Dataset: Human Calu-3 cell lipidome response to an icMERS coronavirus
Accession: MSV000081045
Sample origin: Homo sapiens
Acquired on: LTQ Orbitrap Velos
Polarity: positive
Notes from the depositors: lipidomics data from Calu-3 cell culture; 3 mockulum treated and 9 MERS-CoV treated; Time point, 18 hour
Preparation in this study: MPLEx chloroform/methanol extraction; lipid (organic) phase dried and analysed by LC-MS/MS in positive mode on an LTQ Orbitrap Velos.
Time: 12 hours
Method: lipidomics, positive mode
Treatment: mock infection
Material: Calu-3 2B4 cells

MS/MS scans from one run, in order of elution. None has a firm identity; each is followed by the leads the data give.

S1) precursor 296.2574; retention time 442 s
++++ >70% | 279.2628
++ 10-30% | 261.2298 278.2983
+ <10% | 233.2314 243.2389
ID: Composition C18H34NO2+; not identified further. A better scan would help confirm this. Much of the strong signal is not assigned to this ion.

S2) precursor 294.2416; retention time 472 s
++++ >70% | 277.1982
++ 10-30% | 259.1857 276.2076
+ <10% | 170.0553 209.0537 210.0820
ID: Ion formula probably C18H32NO2+. A better scan would help confirm this. Much of the strong signal is not assigned to this ion.

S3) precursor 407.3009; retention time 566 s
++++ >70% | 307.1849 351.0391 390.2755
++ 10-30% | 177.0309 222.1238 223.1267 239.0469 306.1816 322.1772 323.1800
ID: Ion formula probably C22H39N4O3+. A better scan would help confirm this.
